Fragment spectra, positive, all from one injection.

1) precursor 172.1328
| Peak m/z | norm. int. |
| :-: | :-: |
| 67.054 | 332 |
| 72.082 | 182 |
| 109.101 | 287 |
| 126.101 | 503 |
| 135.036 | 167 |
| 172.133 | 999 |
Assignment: Composition C9H18NO2+; not identified further. Observed at 5.8 min. Energy setting: 50.

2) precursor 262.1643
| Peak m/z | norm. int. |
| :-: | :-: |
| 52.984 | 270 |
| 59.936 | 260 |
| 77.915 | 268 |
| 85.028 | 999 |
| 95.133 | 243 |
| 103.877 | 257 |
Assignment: Best ion formula, uncertain: C12H24NO5+. A better scan would help confirm this. Much of the strong signal is not assigned to this ion. Observed at 5.8 min. Energy setting: 50.

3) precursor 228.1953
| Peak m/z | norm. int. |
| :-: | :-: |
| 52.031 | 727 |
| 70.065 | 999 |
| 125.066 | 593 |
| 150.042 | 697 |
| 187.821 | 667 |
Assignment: Composition C13H26NO2+; not identified further. Observed at 5.8 min. Energy setting: 50.

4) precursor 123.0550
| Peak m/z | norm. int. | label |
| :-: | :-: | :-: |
| 76.094 | 108 |  |
| 78.892 | 50 |  |
| 80.050 | 175 | C5H6N+ loss of HNCO |
| 123.055 | 999 | precursor |
Assignment: Likely formula C6H6N2O ([M+H]+, ion C6H7N2O+). Observed at 5.9 min. Energy setting: 50.
Candidates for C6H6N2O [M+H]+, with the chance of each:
Nicotinamide, NC(=O)c1cccnc1: 43%
Isonicotinamide, NC(=O)c1ccncc1: 9%
4H-pyrrolo[1,2-e][1,2,5]oxadiazine, C1=NOc2cccn2C1: 4%
something else: 44%

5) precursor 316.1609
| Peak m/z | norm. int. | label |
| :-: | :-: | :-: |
| 56.049 | 25 |  |
| 60.044 | 49 | C2H6NO+ |
| 83.060 | 45 | C4H7N2+ |
| 84.044 | 999 | C4H6NO+ |
| 101.071 | 224 | C4H9N2O+ |
| 128.082 | 126 | C5H10N3O+ |
| 129.066 | 229 | C5H9N2O2+ |
| 143.082 | 82 | C6H11N2O2+ |
| 146.092 | 116 | C5H12N3O2+ |
| 171.076 | 133 | C7H11N2O3+ |
Assignment: [M+H]+ of C12H21N5O5; probably N2-Acetyl-glutaminyl-glutamamide, CC(=O)NC(CCC(N)=O)C(=O)NC(CCC(N)=O)C(N)=O or a near isomer. Observed at 5.9 min. Energy setting: 50.
Candidates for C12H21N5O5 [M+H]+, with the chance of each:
N2-Acetyl-glutaminyl-glutamamide, CC(=O)NC(CCC(N)=O)C(=O)NC(CCC(N)=O)C(N)=O: 78%
something else: 22%

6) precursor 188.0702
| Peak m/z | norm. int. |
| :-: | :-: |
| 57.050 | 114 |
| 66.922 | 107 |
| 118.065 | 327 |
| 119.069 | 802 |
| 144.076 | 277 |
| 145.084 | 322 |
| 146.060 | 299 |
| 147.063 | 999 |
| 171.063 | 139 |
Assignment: Composition C11H10NO2+; not identified further. Much of the strong signal is not assigned to this ion. Observed at 5.9 min. Energy setting: 50.

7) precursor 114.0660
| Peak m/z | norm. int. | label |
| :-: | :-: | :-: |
| 42.011 | 55 |  |
| 43.045 | 55 |  |
| 44.049 | 830 | C2H6N+ loss of C2H2N2O |
| 70.895 | 59 |  |
| 114.066 | 999 | precursor |
Assignment: Likely formula C4H7N3O ([M+H]+, ion C4H8N3O+). Observed at 5.9 min. Energy setting: 50.
Candidates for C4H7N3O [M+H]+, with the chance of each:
Creatinine, CN1CC(=O)NC1=N: 37%
something else: 63%

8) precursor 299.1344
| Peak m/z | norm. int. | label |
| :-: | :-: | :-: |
| 56.050 | 55 | C3H6N+ |
| 60.003 | 33 |  |
| 60.044 | 47 | C2H6NO+ |
| 84.044 | 999 | C4H6NO+ |
| 101.071 | 193 | C4H9N2O+ |
| 133.075 | 32 |  |
| 143.082 | 51 | C6H11N2O2+ |
| 157.842 | 36 |  |
| 171.076 | 40 | C7H11N2O3+ |
| 269.206 | 39 |  |
Assignment: Likely formula C12H18N4O5 ([M+H]+, ion C12H19N4O5+). Observed at 5.9 min. Energy setting: 50.
Candidates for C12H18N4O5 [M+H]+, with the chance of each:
CC(=O)NC(CCC(N)=O)C(=O)NC1CCC(=O)NC1=O (in silico): 16%
CC(=O)NC(CCC(N)=O)C(=O)NC(=O)C1CCC(=O)N1 (in silico): 3%
something else: 81%

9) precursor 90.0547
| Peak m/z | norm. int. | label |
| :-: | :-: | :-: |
| 44.049 | 999 | C2H6N+ loss of CH2O2 |
| 62.993 | 128 |  |
| 72.081 | 549 |  |
Assignment: Likely formula C3H7NO2 ([M+H]+, ion C3H8NO2+). Observed at 5.9 min. Energy setting: 50.
Candidates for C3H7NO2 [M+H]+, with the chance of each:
Sarcosine, CNCC(=O)O: 14%
something else: 86%

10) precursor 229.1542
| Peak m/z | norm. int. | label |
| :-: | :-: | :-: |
| 58.065 | 83 | C3H8N+ |
| 59.073 | 24 |  |
| 60.081 | 112 | C3H10N+ |
| 68.049 | 18 |  |
| 70.065 | 514 | C4H8N+ |
| 96.081 | 20 |  |
| 114.055 | 49 | C5H8NO2+ |
| 114.091 | 18 |  |
| 116.070 | 12 |  |
| 124.076 | 47 | C7H10NO+ |
| 142.086 | 399 | C7H12NO2+ loss of C4H9NO |
| 170.081 | 14 |  |
| 229.154 | 999 | precursor |
Assignment: [M]+ of C11H21N2O3; best candidate, uncertain: Tmap, CC(C(=O)N1CCCC1C(=O)[O-])[N+](C)(C)C. Observed at 5.9 min. Energy setting: 50.
Candidates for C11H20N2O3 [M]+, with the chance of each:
Tmap, CC(C(=O)N1CCCC1C(=O)[O-])[N+](C)(C)C: 70%
something else: 30%

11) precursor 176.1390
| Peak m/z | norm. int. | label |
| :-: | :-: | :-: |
| 43.018 | 86 | C2H3O+ |
| 57.033 | 128 | C3H5O+ |
| 59.073 | 67 |  |
| 60.081 | 708 | C3H10N+ |
| 71.049 | 262 | C4H7O+ |
| 75.044 | 132 | C3H7O2+ |
| 85.028 | 999 | C4H5O2+ loss of C3H13N3 |
| 117.054 | 394 |  |
| 118.086 | 893 | C5H12NO2+ loss of C2H6N2 |
Assignment: Best ion formula, uncertain: C7H18N3O2+. The spectrum may be mixed. Observed at 5.9 min. Energy setting: 50.
Candidates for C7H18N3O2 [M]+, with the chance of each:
C[N+](C)(C)CC(O)CC(=O)NN (in silico): 14%
something else: 86%

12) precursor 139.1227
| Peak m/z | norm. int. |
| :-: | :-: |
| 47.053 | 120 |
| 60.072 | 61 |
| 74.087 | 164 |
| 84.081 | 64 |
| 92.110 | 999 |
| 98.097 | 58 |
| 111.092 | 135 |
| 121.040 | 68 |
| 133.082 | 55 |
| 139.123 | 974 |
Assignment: Composition C8H15N2+; not identified further. A better scan would help confirm this. Much of the strong signal is not assigned to this ion. The spectrum may be mixed. Observed at 5.9 min. Energy setting: 50.

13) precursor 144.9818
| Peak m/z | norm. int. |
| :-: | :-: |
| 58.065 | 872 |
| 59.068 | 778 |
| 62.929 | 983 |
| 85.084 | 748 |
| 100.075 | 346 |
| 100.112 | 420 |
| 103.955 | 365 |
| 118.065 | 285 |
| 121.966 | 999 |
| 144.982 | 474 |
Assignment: Reads as inorganic or metal-containing ion. A better scan would help confirm this. The spectrum may be mixed. Observed at 5.9 min. Energy setting: 50.

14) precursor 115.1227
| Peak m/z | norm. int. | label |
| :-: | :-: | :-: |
| 70.065 | 351 | C4H8N+ loss of C2H7N |
| 72.081 | 999 | C4H10N+ loss of C2H5N |
| 82.113 | 318 |  |
| 87.092 | 681 | C4H11N2+ loss of C2H4 |
Assignment: Likely formula C6H14N2 ([M+H]+, ion C6H15N2+). Observed at 5.9 min. Energy setting: 50.
Candidates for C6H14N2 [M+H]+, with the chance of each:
1-ethylpiperazine, CCN1CCNCC1: 10%
1,4-Dimethylpiperazine, CN1CCN(C)CC1: 6%
something else: 84%

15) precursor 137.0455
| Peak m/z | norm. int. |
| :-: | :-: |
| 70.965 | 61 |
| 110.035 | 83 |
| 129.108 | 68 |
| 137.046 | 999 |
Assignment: Likely formula C5H4N4O ([M+H]+, ion C5H5N4O+). Observed at 5.9 min. Energy setting: 50.

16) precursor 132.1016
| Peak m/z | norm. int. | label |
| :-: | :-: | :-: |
| 44.049 | 81 | C2H6N+ loss of C4H8O2 |
| 58.065 | 21 |  |
| 59.073 | 28 |  |
| 69.070 | 119 | C5H9+ loss of CH5NO2 |
| 86.096 | 999 | C5H12N+ loss of CH2O2 |
| 132.102 | 122 | precursor |
Assignment: [M+H]+ of C6H13NO2; probably Leucine, CC(C)CC(N)C(=O)O or a near isomer. Observed at 5.9 min. Energy setting: 50.
Candidates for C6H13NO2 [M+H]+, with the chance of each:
Leucine, CC(C)CC(N)C(=O)O: 82%
something else: 18%

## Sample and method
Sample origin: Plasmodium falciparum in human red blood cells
MS platform: Thermo Orbitrap Exploris 240
Time: 12 h
Strain: PfD7-GFP
Health: infected
Material: red blood cells
Dose: 41 µM
Sample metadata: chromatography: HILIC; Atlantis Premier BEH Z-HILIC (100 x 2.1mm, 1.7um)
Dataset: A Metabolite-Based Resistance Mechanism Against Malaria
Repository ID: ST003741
